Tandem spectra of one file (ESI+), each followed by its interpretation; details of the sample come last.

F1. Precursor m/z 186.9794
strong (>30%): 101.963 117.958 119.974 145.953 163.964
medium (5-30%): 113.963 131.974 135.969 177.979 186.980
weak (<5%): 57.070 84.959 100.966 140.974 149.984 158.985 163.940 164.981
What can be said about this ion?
Likely inorganic or metal-containing ion. Observed at 23.2 min.

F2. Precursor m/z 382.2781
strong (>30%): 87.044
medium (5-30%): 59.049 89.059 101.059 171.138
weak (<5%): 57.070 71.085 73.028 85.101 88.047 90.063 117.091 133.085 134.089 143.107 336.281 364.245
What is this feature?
Likely formula C18H36O7 ([M+NH4]+, ion C18H40NO7+). Observed at 23.2 min.
Annotated peaks: 59.049 = C3H7O+; 87.044 = C4H7O2+; 89.059 = C4H9O2+; 101.059 = C5H9O2+; 117.091 = C6H13O2+; 171.138 = C10H19O2+

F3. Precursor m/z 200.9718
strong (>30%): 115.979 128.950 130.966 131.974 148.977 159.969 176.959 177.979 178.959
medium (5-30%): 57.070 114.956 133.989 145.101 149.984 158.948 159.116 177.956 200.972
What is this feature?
Likely inorganic or metal-containing ion. Observed at 23.2 min.

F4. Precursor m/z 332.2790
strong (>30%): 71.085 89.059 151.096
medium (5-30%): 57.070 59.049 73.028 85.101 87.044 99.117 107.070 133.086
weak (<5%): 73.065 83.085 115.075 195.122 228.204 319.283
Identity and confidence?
Low-mass fragments fit 151.096 C6H15O4+, 107.070 C4H11O3+, 99.117 C7H15+, 89.059 C4H9O2+, 87.044 C4H7O2+, 85.101 C6H13+, 73.028 C3H5O2+, 71.085 C5H11+, 59.049 C3H7O+, 57.070 C4H9+. Tentative formulas, best first: C18H38NO4+ 0.32. Observed at 23.2 min.

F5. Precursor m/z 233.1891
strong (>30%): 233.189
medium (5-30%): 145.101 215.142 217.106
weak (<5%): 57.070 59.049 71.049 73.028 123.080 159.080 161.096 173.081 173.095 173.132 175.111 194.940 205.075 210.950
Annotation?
Ion formula C16H25O+; adduct and structure open. Another ion of the same compound would help confirm this. Observed at 23.2 min.

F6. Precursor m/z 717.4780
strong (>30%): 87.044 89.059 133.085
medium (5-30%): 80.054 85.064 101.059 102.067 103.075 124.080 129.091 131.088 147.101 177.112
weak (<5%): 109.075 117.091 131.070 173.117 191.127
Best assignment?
Low-mass fragments fit 147.101 C7H15O3+, 129.091 C7H13O2+, 103.075 C5H11O2+, 101.059 C5H9O2+, 89.059 C4H9O2+, 87.044 C4H7O2+, 85.064 C5H9O+. Tentative formulas, best first: C39H65N4O8+ 0.08. Observed at 23.3 min.

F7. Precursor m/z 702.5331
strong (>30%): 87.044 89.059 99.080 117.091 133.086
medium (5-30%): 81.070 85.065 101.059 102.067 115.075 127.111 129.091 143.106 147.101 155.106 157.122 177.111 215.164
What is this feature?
Likely formula C35H72O12 ([M+NH4]+, ion C35H76NO12+). Observed at 23.3 min.
Annotated peaks: 81.070 = C6H9+; 85.065 = C5H9O+; 87.044 = C4H7O2+; 89.059 = C4H9O2+; 99.080 = C6H11O+; 101.059 = C5H9O2+; 115.075 = C6H11O2+; 117.091 = C6H13O2+; 127.111 = C8H15O+; 129.091 = C7H13O2+; 143.106 = C8H15O2+; 147.101 = C7H15O3+; 155.106 = C9H15O2+; 157.122 = C9H17O2+; 177.111 = C8H17O4+; 215.164 = C12H23O3+

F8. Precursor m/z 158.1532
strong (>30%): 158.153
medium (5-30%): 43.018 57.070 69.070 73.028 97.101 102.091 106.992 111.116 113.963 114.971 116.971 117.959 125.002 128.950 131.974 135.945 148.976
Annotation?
Likely formula C9H19NO ([M+H]+, ion C9H20NO+). Observed at 23.3 min.

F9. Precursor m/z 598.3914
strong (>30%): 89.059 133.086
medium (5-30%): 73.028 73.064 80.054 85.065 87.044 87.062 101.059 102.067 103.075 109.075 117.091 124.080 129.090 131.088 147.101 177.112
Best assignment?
Low-mass fragments fit 147.101 C7H15O3+, 129.090 C7H13O2+, 117.091 C6H13O2+, 103.075 C5H11O2+, 101.059 C5H9O2+, 89.059 C4H9O2+, 87.044 C4H7O2+, 85.065 C5H9O+, 73.064 C4H9O+, 73.028 C3H5O2+. Tentative formulas, best first: C32H56NO9+ 0.13. Observed at 23.3 min.

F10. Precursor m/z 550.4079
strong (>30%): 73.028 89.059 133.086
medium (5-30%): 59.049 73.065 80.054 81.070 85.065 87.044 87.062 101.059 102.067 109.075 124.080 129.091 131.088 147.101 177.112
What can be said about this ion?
Low-mass fragments fit 147.101 C7H15O3+, 129.091 C7H13O2+, 101.059 C5H9O2+, 89.059 C4H9O2+, 87.044 C4H7O2+, 85.065 C5H9O+, 81.070 C6H9+, 73.065 C4H9O+, 73.028 C3H5O2+, 59.049 C3H7O+. Observed at 23.3 min.

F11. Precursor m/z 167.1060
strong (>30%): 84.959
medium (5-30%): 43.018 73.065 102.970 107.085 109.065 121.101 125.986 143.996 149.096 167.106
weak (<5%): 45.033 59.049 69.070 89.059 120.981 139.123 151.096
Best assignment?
Likely formula C10H14O2 ([M+H]+, ion C10H15O2+). Some main peaks are unassigned, so the spectrum may be mixed. Observed at 23.3 min.

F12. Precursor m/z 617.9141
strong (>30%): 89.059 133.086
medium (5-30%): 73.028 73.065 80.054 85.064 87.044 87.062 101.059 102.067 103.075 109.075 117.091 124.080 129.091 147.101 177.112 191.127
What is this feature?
Low-mass fragments fit 147.101 C7H15O3+, 129.091 C7H13O2+, 117.091 C6H13O2+, 103.075 C5H11O2+, 101.059 C5H9O2+, 89.059 C4H9O2+, 87.044 C4H7O2+, 85.064 C5H9O+, 73.065 C4H9O+, 73.028 C3H5O2+. Observed at 23.3 min.

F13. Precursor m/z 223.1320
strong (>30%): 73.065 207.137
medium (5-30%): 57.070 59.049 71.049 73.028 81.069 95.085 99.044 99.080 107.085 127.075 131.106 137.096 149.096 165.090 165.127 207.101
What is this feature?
Likely formula C13H18O3 ([M+H]+, ion C13H19O3+). Observed at 23.3 min.
Annotated peaks: 57.070 = C4H9+; 59.049 = C3H7O+; 71.049 = C4H7O+; 73.028 = C3H5O2+; 73.065 = C4H9O+; 81.069 = C6H9+; 95.085 = C7H11+; 99.044 = C5H7O2+; 99.080 = C6H11O+; 107.085 = C8H11+; 127.075 = C7H11O2+; 131.106 = C7H15O2+; 137.096 = C9H13O+; 149.096 = C10H13O+; 165.090 = C10H13O2+; 165.127 = C11H17O+; 207.101 = C12H15O3+

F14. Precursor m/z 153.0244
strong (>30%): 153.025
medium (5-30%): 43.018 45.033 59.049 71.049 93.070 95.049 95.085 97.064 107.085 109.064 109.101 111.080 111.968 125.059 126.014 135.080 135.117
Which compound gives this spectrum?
Losses from the precursor: HCN to 126.014. Observed at 23.4 min.

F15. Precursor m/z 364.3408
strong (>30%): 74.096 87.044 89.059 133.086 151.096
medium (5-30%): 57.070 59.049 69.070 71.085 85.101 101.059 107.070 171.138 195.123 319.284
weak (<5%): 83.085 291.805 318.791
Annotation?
Tentative composition C20H46NO4+. Observed at 23.4 min.
Annotated peaks: 57.070 = C4H9+; 59.049 = C3H7O+; 69.070 = C5H9+; 71.085 = C5H11+; 85.101 = C6H13+; 87.044 = C4H7O2+; 101.059 = C5H9O2+; 107.070 = C4H11O3+; 151.096 = C6H15O4+; 171.138 = C10H19O2+; 319.284 = C18H39O4+

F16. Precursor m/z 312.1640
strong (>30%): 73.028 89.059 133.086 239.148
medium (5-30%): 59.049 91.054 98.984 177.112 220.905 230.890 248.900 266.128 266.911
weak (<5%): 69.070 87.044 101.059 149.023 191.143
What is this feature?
Likely formula C12H22O8 ([M+NH4]+, ion C12H26NO8+). Observed at 23.4 min.
Structure candidates for C12H22O8 [M+NH4]+, most likely first: O=COCCOCCOCCOCCOCCOC=O (in silico): 0.14; O=C(O)CCOCCOCCOCCOCCC(=O)O: 0.07; not listed: 0.79
Annotated peaks: 59.049 = C3H7O+; 69.070 = C5H9+; 73.028 = C3H5O2+; 87.044 = C4H7O2+; 89.059 = C4H9O2+; 91.054 = C7H7+; 101.059 = C5H9O2+; 149.023 = C8H5O3+; 177.112 = C8H17O4+; 239.148 = C10H23O6+

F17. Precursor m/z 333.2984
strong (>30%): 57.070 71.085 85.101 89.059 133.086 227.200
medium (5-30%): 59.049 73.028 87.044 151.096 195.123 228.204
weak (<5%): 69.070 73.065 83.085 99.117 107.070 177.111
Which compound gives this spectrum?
[M+H]+ of C19H40O4; a weak lead is 2-[2-(2-tridecoxyethoxy)ethoxy]ethanol, CCCCCCCCCCCCCOCCOCCOCCO or something close to it. Class: Organooxygen compounds. Observed at 23.4 min.
Structure candidates for C19H40O4 [M+H]+, most likely first: 2-[2-(2-tridecoxyethoxy)ethoxy]ethanol, CCCCCCCCCCCCCOCCOCCOCCO: 0.30; 2-[2-[2-(11-methyldodecoxy)ethoxy]ethoxy]ethanol, CC(C)CCCCCCCCCCOCCOCCOCCO: 0.04; not listed: 0.66
Annotated peaks: 57.070 = C4H9+; 59.049 = C3H7O+; 69.070 = C5H9+; 71.085 = C5H11+; 73.028 = C3H5O2+; 73.065 = C4H9O+; 85.101 = C6H13+; 87.044 = C4H7O2+; 107.070 = C4H11O3+; 151.096 = C6H15O4+

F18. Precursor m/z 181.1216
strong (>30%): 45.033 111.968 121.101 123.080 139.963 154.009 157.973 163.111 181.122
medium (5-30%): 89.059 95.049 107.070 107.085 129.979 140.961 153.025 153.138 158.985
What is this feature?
Likely formula C11H16O2 ([M+H]+, ion C11H17O2+). Observed at 23.4 min.

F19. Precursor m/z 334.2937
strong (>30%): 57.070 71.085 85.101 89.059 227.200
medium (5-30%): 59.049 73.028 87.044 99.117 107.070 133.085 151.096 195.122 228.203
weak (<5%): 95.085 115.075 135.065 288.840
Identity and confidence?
Tentative composition C18H40NO4+. Observed at 23.4 min.
Structure candidates for C18H36O4 [M+NH4]+, most likely first: 2-[2-(2-dodec-1-enoxyethoxy)ethoxy]ethanol, CCCCCCCCCCC=COCCOCCOCCO: 0.25; not listed: 0.75
Annotated peaks: 57.070 = C4H9+; 59.049 = C3H7O+; 71.085 = C5H11+; 73.028 = C3H5O2+; 85.101 = C6H13+; 87.044 = C4H7O2+; 99.117 = C7H15+; 107.070 = C4H11O3+; 151.096 = C6H15O4+

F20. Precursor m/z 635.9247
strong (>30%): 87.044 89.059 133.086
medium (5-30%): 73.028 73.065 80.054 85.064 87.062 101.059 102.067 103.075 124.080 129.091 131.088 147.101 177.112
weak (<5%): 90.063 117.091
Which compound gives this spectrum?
Low-mass fragments fit 147.101 C7H15O3+, 129.091 C7H13O2+, 103.075 C5H11O2+, 101.059 C5H9O2+, 89.059 C4H9O2+, 87.044 C4H7O2+, 85.064 C5H9O+, 73.065 C4H9O+, 73.028 C3H5O2+. Observed at 23.4 min.

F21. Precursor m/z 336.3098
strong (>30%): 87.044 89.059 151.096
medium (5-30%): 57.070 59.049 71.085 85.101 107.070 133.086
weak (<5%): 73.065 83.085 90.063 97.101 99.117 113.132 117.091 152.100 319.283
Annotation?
[M+NH4]+ of C18H38O4; a weak lead is Triethylene Glycol Monododecyl Ether, CCCCCCCCCCCCOCCOCCOCCO or something close to it. Class: Organooxygen compounds. Observed at 23.4 min.
Structure candidates for C18H38O4 [M+NH4]+, most likely first: Triethylene Glycol Monododecyl Ether, CCCCCCCCCCCCOCCOCCOCCO: 0.50; not listed: 0.50
Annotated peaks: 57.070 = C4H9+; 59.049 = C3H7O+; 71.085 = C5H11+; 85.101 = C6H13+; 87.044 = C4H7O2+; 107.070 = C4H11O3+; 151.096 = C6H15O4+

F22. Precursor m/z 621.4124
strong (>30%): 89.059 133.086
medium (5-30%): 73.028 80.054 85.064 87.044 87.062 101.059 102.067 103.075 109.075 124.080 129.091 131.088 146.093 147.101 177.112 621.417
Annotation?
Low-mass fragments fit 147.101 C7H15O3+, 129.091 C7H13O2+, 103.075 C5H11O2+, 101.059 C5H9O2+, 89.059 C4H9O2+, 87.044 C4H7O2+, 85.064 C5H9O+, 73.028 C3H5O2+. Observed at 23.4 min.

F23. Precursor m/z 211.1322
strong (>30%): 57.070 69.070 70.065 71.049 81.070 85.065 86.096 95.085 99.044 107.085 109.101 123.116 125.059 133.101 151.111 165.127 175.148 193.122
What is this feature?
Losses from the precursor: H2O to 193.122, CH2O2 to 165.127, C2H4O2 to 151.111. Low-mass fragments fit 165.127 C11H17O+, 151.111 C10H15O+, 125.059 C7H9O2+, 123.116 C9H15+, 109.101 C8H13+, 107.085 C8H11+, 99.044 C5H7O2+, 95.085 C7H11+, 86.096 C5H12N+, 85.065 C5H9O+, 81.070 C6H9+, 71.049 C4H7O+, 69.070 C5H9+, 57.070 C4H9+. Observed at 23.4 min.

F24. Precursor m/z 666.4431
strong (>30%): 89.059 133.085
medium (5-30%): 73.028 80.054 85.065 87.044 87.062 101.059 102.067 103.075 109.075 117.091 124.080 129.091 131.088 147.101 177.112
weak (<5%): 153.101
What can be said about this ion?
Low-mass fragments fit 147.101 C7H15O3+, 129.091 C7H13O2+, 117.091 C6H13O2+, 103.075 C5H11O2+, 101.059 C5H9O2+, 89.059 C4H9O2+, 87.044 C4H7O2+, 85.065 C5H9O+, 73.028 C3H5O2+. Observed at 23.4 min.

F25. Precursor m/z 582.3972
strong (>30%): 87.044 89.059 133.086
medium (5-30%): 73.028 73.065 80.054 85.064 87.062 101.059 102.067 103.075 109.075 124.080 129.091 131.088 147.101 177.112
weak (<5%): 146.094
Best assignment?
Low-mass fragments fit 147.101 C7H15O3+, 129.091 C7H13O2+, 103.075 C5H11O2+, 101.059 C5H9O2+, 89.059 C4H9O2+, 87.044 C4H7O2+, 85.064 C5H9O+, 73.065 C4H9O+, 73.028 C3H5O2+. Tentative formulas, best first: C32H56NO8+ 0.44. Observed at 23.4 min.

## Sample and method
Organism: Archangium primigenium
Instrument: Orbitrap Fusion
This injection: method: Orbitrap Fusion
Project: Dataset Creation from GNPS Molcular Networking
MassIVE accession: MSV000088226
